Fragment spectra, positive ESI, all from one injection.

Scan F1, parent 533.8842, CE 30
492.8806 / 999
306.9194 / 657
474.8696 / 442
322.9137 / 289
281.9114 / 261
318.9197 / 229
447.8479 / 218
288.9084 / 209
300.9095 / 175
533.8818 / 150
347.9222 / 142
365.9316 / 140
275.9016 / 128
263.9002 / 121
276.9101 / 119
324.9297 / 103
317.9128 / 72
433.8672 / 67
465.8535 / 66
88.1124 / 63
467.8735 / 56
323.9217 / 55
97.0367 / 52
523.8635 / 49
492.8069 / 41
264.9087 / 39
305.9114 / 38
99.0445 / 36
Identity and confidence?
Reads as inorganic or metal-containing ion. Estimated probability 0.80. tR 1196 s.

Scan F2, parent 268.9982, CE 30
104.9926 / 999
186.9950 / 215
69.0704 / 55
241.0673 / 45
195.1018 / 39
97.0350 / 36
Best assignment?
Probably not a sample metabolite as such: salt cluster ion, C6H9O6Na4+. Estimated probability 0.97. tR 1196 s.

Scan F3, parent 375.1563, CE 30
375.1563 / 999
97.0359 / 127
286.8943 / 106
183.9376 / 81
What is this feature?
The ion is C22H24NaO4+. Another ion of the same compound would help confirm this. tR 1218 s.

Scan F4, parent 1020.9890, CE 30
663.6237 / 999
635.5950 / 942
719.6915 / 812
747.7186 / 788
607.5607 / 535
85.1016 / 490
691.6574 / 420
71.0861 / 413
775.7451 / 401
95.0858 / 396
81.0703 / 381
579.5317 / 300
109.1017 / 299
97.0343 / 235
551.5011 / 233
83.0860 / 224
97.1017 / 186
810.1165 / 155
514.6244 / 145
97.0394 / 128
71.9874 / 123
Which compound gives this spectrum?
Fragments with one fitting formula: 109.1017 C8H13+, 97.1017 C7H13+, 95.0858 C7H11+, 85.1016 C6H13+, 83.0860 C6H11+, 81.0703 C6H9+, 71.0861 C5H11+. tR 1223 s.

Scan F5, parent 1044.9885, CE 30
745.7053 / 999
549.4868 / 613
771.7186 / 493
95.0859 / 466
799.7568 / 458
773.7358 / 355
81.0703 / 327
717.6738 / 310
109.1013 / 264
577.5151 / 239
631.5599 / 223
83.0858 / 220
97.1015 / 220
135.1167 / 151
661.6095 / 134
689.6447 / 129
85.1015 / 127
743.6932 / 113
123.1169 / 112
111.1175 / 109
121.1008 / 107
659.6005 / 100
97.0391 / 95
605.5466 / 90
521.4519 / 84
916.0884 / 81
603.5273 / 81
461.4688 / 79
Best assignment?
The ion is C67H130NO6+. tR 1193 s.

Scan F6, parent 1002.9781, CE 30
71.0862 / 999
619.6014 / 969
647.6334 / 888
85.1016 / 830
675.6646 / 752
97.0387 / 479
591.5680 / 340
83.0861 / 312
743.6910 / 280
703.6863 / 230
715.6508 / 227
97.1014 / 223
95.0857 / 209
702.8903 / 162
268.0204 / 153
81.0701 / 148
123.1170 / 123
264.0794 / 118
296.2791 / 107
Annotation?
The ion is C65H128NO5+. tR 1205 s.

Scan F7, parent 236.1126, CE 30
159.0650 / 999 C7H11O4+ (loss of C2H7NO2)
71.9164 / 241
97.0377 / 169
71.9207 / 114
57.0342 / 108 C3H5O+
228.2589 / 64
112.9036 / 53
69.0527 / 48
132.9584 / 47
Identity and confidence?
Tentatively triacetin, CC(=O)OCC(COC(C)=O)OC(C)=O or a related isomer (C9H14O6, [M+NH4]+). Estimated probability 0.66. tR 1229 s.
Candidates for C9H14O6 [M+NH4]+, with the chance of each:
  triacetin, CC(=O)OCC(COC(C)=O)OC(C)=O (0.48)
  none of these (0.52)

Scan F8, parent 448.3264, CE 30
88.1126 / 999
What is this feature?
Ranked ion formulas (unconfirmed): C23H46NO7+, score 0.79. Fragments with one fitting formula: 88.1126 C5H14N+. tR 1208 s.

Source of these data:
Source: Mus musculus
Mass spectrometer: Thermo Q Exactive Plus Orbitrap
Strain: N2A Piezo1 knockout cell line
Method: positive ionization, reversed phase lipidomics
Material: Neuro2A cells
Time: 48 hours after transfection
This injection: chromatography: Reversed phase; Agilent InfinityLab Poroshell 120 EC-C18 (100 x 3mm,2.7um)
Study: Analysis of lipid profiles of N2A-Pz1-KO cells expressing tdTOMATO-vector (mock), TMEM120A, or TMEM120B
